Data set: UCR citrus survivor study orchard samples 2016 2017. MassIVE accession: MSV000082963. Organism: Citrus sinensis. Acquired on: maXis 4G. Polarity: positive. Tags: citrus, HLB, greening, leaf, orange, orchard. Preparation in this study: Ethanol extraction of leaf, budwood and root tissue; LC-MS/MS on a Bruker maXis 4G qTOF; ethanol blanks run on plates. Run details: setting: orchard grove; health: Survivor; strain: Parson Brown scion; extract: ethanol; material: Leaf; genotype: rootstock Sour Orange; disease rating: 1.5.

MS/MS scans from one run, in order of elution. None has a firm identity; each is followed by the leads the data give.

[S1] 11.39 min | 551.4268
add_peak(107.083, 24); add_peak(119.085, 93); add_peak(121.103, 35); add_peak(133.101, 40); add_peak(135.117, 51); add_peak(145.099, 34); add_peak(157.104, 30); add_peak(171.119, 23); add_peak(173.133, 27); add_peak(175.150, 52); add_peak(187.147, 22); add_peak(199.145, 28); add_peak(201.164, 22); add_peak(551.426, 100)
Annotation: Ion formula probably C40H55O+.

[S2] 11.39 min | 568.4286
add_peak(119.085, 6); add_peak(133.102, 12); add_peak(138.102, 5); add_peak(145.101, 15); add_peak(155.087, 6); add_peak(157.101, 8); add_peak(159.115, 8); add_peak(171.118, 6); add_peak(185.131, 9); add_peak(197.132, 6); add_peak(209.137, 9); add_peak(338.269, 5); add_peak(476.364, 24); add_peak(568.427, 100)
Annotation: Fragments with one fitting formula: 145.101 C11H13+, 133.102 C10H13+.

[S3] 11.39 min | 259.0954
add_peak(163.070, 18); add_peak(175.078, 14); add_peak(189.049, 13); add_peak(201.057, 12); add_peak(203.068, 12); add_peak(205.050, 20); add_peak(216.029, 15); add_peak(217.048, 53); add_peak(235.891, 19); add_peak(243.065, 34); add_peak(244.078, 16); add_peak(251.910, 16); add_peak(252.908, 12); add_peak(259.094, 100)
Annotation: Likely formula C15H14O4 ([M+H]+, ion C15H15O4+).

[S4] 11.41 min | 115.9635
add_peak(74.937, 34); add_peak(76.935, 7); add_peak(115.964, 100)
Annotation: Likely inorganic or metal-containing ion. This scan alone may not settle the call. Confidence 0.77.

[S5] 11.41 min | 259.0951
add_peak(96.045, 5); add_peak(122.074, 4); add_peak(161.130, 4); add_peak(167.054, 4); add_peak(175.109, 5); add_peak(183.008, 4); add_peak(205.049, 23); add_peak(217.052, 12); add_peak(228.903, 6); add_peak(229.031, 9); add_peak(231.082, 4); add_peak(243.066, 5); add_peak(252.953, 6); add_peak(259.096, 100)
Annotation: Composition C15H15O4+; not identified further. This scan alone may not settle the call.

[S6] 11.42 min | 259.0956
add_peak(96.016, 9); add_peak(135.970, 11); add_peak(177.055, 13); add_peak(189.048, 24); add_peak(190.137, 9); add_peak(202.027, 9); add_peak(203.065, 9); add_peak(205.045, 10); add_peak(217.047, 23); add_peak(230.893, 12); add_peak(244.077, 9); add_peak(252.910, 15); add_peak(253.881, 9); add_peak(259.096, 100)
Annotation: Ion formula probably C15H15O4+.

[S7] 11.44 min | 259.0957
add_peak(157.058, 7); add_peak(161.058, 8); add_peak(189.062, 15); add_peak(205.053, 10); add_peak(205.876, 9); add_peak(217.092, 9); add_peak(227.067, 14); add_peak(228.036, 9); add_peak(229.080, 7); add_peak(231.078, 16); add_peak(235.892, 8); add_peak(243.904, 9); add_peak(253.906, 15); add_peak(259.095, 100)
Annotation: Composition C15H15O4+; not identified further. This scan alone may not settle the call.

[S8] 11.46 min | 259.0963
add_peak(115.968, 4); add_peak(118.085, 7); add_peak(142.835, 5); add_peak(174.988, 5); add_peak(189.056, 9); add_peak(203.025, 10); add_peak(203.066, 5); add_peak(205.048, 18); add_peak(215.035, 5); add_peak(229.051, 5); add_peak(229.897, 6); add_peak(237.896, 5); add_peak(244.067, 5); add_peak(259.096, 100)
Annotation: Likely formula C15H14O4 ([M+H]+, ion C15H15O4+).
